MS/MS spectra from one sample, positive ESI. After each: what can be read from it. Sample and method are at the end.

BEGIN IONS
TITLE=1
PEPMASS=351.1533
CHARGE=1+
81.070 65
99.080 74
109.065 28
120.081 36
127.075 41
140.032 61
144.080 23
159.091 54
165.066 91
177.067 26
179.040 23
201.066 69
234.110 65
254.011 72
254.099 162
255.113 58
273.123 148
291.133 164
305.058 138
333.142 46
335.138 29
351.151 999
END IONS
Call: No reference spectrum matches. No confident formula. Mass differences fit H2O to 333.142, C2H4O2 to 291.133. By mass alone: 159.091 C10H11N2+, 144.080 C10H10N+, 127.075 C7H11O2+, 120.081 C8H10N+, 109.065 C7H9O+, 99.080 C6H11O+, 81.070 C6H9+. Observed at 3.4 min.

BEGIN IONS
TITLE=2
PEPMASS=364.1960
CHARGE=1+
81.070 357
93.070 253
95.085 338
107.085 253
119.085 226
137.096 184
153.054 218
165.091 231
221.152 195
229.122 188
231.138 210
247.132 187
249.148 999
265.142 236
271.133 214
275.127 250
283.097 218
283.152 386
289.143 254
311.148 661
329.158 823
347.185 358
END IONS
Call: Ion formula probably C16H30NO8+. This ion alone may not settle the call. Observed at 4.0 min.
Peaks: 81.070 = C6H9+; 93.070 = C7H9+; 95.085 = C7H11+; 107.085 = C8H11+; 119.085 = C9H11+; 137.096 = C9H13O+; 153.054 = C8H9O3+; 165.091 = C10H13O2+; 221.152 = C14H21O2+; 229.122 = C15H17O2+; 231.138 = C15H19O2+; 247.132 = C15H19O3+; 249.148 = C15H21O3+; 275.127 = C16H19O4+; 311.148 = C16H23O6+; 329.158 = C16H25O7+

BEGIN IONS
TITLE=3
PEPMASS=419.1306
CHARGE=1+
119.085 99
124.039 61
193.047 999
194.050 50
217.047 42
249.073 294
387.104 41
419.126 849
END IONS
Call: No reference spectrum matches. No confident formula. By mass alone: 124.039 C6H6NO2+, 119.085 C9H11+. Observed at 3.9 min.

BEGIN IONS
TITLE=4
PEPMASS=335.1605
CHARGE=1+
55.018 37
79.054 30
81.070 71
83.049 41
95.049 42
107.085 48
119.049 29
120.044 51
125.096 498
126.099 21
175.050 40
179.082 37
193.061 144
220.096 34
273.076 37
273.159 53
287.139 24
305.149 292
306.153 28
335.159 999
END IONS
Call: Ion formula probably C17H23N2O5+. Observed at 3.6 min.
Peaks: 55.018 = C3H3O+; 79.054 = C6H7+; 81.070 = C6H9+; 83.049 = C5H7O+; 95.049 = C6H7O+; 107.085 = C8H11+; 119.049 = C8H7O+; 120.044 = C7H6NO+; 125.096 = C8H13O+; 175.050 = C9H7N2O2+; 179.082 = C9H11N2O2+; 193.061 = C9H9N2O3+; 220.096 = C12H14NO3+; 273.159 = C16H21N2O2+; 287.139 = C16H19N2O3+; 305.149 = C16H21N2O4+; 335.159 = C17H23N2O5+ precursor

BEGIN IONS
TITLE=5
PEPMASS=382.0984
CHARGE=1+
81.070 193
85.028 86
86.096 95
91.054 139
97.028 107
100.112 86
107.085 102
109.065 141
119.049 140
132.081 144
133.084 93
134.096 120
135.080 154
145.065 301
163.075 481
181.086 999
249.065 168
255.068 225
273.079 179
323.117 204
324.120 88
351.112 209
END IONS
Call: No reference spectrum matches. No confident formula. By mass alone: 135.080 C9H11O+, 134.096 C9H12N+, 132.081 C9H10N+, 109.065 C7H9O+, 107.085 C8H11+, 100.112 C6H14N+, 97.028 C5H5O2+, 91.054 C7H7+, 86.096 C5H12N+, 85.028 C4H5O2+, 81.070 C6H9+. Observed at 3.8 min.

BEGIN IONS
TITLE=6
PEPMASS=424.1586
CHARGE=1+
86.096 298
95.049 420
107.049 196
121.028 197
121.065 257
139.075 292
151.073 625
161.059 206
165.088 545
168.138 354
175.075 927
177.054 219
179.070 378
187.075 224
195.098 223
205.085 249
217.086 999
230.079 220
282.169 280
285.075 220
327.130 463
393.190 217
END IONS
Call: Ion formula probably C20H26NO9+. A better scan would help confirm this. Observed at 3.4 min.
Peaks: 95.049 = C6H7O+; 107.049 = C7H7O+; 121.028 = C7H5O2+; 121.065 = C8H9O+; 139.075 = C8H11O2+; 161.059 = C10H9O2+; 168.138 = C10H18NO+; 175.075 = C11H11O2+; 177.054 = C10H9O3+; 179.070 = C10H11O3+; 187.075 = C12H11O2+; 205.085 = C12H13O3+; 217.086 = C13H13O3+; 230.079 = C10H14O6+•; 327.130 = C15H21NO7+•

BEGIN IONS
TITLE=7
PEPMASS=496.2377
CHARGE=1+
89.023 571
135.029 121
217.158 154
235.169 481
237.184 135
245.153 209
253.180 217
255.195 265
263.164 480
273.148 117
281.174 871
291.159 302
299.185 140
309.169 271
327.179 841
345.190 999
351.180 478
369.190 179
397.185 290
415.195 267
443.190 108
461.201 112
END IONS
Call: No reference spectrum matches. No confident formula. Mass differences fit H2O + NH3 to 461.201. By mass alone: 89.023 C3H5O3+. Observed at 4.1 min.

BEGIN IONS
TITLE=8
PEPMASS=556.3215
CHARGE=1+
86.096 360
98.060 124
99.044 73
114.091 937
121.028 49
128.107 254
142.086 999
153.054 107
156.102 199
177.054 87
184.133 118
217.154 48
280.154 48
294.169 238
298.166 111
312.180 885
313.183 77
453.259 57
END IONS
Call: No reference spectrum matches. Tentative formulas, best first: C27H46N3O9+ (score 0.38, explains 94%). By mass alone: 156.102 C8H14NO2+, 153.054 C8H9O3+, 142.086 C7H12NO2+, 128.107 C7H14NO+, 114.091 C6H12NO+, 99.044 C5H7O2+, 98.060 C5H8NO+, 86.096 C5H12N+. Observed at 3.7 min.

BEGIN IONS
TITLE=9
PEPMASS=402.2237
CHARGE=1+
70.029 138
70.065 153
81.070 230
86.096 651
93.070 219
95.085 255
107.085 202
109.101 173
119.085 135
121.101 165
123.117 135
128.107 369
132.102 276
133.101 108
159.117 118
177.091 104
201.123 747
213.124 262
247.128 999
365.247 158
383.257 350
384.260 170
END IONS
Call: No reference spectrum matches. No confident formula. By mass alone: 159.117 C12H15+, 133.101 C10H13+, 132.102 C6H14NO2+, 128.107 C7H14NO+, 123.117 C9H15+, 121.101 C9H13+, 119.085 C9H11+, 109.101 C8H13+, 107.085 C8H11+, 95.085 C7H11+, 93.070 C7H9+, 86.096 C5H12N+, 81.070 C6H9+, 70.065 C4H8N+, 70.029 C3H4NO+. Observed at 3.6 min.

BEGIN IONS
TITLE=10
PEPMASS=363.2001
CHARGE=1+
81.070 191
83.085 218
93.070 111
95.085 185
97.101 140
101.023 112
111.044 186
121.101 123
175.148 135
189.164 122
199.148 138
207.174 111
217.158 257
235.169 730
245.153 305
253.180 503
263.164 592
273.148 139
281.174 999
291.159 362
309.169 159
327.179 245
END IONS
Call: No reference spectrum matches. Tentative formulas, best first: C17H31O8+ (score 0.86, explains 100%). Top candidate: [M+H]+ of C17H30O8. If C17H31O8+: fragments: 327.179 C17H27O6+, 309.169 C17H25O5+, 291.159 C17H23O4+, 281.174 C16H25O4+, 273.148 C17H21O3+, 263.164 C16H23O3+, 253.180 C15H25O3+, 245.153 C16H21O2+, 235.169 C15H23O2+, 217.158 C15H21O+, 207.174 C14H23O+, 199.148 C15H19+, 189.164 C14H21+, 175.148 C13H19+, 121.101 C9H13+, 111.044 C6H7O2+, 101.023 C4H5O3+, 97.101 C7H13+, 95.085 C7H11+, 93.070 C7H9+, 83.085 C6H11+, 81.070 C6H9+. Mass differences fit 2 H2O to 327.179, 3 H2O to 309.169. Observed at 4.0 min.

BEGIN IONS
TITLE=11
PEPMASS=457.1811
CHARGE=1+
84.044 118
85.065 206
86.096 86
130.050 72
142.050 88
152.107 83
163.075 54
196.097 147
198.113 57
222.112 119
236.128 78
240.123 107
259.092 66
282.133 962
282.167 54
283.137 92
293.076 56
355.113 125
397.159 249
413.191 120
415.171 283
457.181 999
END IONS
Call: Ion C20H29N2O10+, likely [M+H]+ of C20H28N2O10; structure open. Observed at 3.3 min.
Peaks: 84.044 = C4H6NO+; 85.065 = C5H9O+; 86.096 = C5H12N+; 130.050 = C5H8NO3+; 142.050 = C6H8NO3+; 152.107 = C9H14NO+; 163.075 = C10H11O2+; 196.097 = C10H14NO3+; 198.113 = C10H16NO3+; 222.112 = C12H16NO3+; 236.128 = C13H18NO3+; 240.123 = C12H18NO4+; 259.092 = C10H15N2O6+; 282.133 = C14H20NO5+; 293.076 = C13H13N2O6+; 355.113 = C15H19N2O8+; 397.159 = C18H25N2O8+; 413.191 = C19H29N2O8+; 415.171 = C18H27N2O9+; 457.181 = C20H29N2O10+ precursor

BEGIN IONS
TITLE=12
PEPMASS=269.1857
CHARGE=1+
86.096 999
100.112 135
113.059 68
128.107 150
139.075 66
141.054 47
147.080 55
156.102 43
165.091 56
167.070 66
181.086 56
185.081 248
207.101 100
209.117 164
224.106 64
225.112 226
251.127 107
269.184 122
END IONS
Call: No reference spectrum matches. Tentative formulas, best first: C14H25N2O3+ (score 0.09, explains 68%). By mass alone: 165.091 C10H13O2+, 139.075 C8H11O2+, 128.107 C7H14NO+, 113.059 C6H9O2+, 100.112 C6H14N+, 86.096 C5H12N+. Observed at 3.7 min.

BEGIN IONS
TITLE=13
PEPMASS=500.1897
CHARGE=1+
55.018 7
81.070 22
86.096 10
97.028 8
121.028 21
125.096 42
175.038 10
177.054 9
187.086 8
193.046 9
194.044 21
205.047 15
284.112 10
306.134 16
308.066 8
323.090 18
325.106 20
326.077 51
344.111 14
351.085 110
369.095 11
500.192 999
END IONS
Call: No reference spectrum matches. No confident formula. By mass alone: 125.096 C8H13O+, 97.028 C5H5O2+, 86.096 C5H12N+, 81.070 C6H9+, 55.018 C3H3O+. Observed at 3.7 min.

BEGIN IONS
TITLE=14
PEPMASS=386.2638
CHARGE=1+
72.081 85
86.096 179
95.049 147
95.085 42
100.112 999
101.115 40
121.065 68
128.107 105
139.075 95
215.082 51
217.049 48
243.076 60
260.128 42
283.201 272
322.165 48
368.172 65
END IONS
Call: Ion C19H36N3O5+, likely [M+H]+ of C19H35N3O5; structure open. Observed at 4.0 min.
Peaks: 72.081 = C4H10N+; 86.096 = C5H12N+; 95.049 = C6H7O+; 95.085 = C7H11+; 100.112 = C6H14N+; 121.065 = C8H9O+; 128.107 = C7H14NO+; 139.075 = C8H11O2+; 283.201 = C15H27N2O3+

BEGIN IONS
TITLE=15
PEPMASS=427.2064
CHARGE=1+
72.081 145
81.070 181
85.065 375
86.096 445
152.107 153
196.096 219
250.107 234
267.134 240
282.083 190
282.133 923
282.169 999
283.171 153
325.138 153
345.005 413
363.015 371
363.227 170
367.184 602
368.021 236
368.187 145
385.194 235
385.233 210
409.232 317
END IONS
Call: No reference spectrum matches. No confident formula. Mass differences fit C2H4O2 to 367.184. By mass alone: 152.107 C9H14NO+, 86.096 C5H12N+, 85.065 C5H9O+, 81.070 C6H9+, 72.081 C4H10N+. Observed at 4.2 min.

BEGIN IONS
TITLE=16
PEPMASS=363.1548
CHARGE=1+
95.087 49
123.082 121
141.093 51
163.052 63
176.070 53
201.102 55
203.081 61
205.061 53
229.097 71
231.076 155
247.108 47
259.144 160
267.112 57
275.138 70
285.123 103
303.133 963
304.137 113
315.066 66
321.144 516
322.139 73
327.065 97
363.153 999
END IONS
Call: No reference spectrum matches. Tentative formulas, best first: C18H23N2O6+ (score 0.17, explains 67%). Mass differences fit C2H2O to 321.144, C2H4O2 to 303.133. Observed at 3.3 min.

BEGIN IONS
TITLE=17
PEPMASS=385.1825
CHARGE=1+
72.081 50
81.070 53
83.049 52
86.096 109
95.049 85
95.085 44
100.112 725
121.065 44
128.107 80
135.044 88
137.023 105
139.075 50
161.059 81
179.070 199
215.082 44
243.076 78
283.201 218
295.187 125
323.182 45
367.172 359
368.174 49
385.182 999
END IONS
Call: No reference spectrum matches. No confident formula. Mass differences fit H2O to 367.172. By mass alone: 128.107 C7H14NO+, 121.065 C8H9O+, 100.112 C6H14N+, 95.085 C7H11+, 95.049 C6H7O+, 86.096 C5H12N+, 83.049 C5H7O+, 81.070 C6H9+, 72.081 C4H10N+. Observed at 4.0 min.

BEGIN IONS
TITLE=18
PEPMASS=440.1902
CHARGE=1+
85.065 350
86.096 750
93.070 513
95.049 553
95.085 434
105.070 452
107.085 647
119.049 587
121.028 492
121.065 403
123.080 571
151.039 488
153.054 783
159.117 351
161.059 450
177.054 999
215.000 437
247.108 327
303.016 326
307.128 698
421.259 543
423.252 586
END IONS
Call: Ion formula probably C21H30NO9+. Observed at 4.0 min.
Peaks: 85.065 = C5H9O+; 86.096 = C5H12N+; 93.070 = C7H9+; 95.049 = C6H7O+; 95.085 = C7H11+; 105.070 = C8H9+; 107.085 = C8H11+; 119.049 = C8H7O+; 121.028 = C7H5O2+; 121.065 = C8H9O+; 123.080 = C8H11O+; 151.039 = C8H7O3+; 153.054 = C8H9O3+; 159.117 = C12H15+; 161.059 = C10H9O2+; 177.054 = C10H9O3+

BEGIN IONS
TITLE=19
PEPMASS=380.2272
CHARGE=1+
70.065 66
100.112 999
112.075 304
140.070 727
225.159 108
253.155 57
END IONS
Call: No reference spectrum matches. Tentative formulas, best first: C17H34NO8+ (score 0.79, explains 79%). By mass alone: 140.070 C7H10NO2+, 112.075 C6H10NO+, 100.112 C6H14N+, 70.065 C4H8N+. Observed at 4.0 min.

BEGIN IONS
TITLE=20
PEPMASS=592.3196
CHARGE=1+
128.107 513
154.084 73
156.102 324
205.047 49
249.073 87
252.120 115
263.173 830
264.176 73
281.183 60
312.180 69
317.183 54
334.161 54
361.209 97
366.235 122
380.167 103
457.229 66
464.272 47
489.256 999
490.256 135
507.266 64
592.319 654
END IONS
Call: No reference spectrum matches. No confident formula. By mass alone: 156.102 C8H14NO2+, 128.107 C7H14NO+. Observed at 3.9 min.

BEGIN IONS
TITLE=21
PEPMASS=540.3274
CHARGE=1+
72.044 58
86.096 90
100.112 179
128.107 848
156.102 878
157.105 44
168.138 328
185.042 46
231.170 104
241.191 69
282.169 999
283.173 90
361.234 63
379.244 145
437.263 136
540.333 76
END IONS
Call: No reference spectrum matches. Tentative formulas, best first: C27H46N3O8+ (score 0.45, explains 92%). By mass alone: 168.138 C10H18NO+, 156.102 C8H14NO2+, 128.107 C7H14NO+, 100.112 C6H14N+, 86.096 C5H12N+, 72.044 C3H6NO+. Observed at 4.0 min.

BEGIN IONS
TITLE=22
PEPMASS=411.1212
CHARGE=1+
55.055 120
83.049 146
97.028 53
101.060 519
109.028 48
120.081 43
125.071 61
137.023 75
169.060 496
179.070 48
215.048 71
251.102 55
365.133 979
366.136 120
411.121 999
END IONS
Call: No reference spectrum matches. Tentative formulas, best first: C18H23N2O7S+ (score 0.68, explains 95%). Top candidate: [M+H]+ of C18H22N2O7S. If C18H23N2O7S+: peaks explained: 365.133 C17H21N2O7+, 251.102 C12H15N2O4+, 179.070 C10H11O3+, 169.060 C7H9N2O3+, 137.023 C7H5O3+, 125.071 C6H9N2O+, 120.081 C8H10N+, 109.028 C6H5O2+, 101.060 C5H9O2+, 97.028 C5H5O2+, 83.049 C5H7O+, 55.055 C4H7+. Observed at 3.6 min.

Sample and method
Organism or sample type: Alternaria
Mass spectrometer: Q Exactive
Run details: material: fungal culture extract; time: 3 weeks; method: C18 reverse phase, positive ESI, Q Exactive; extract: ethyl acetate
Data set: Chemical and Genetic Fungal Diversity
Tags: LCMS, ALTERNARIA
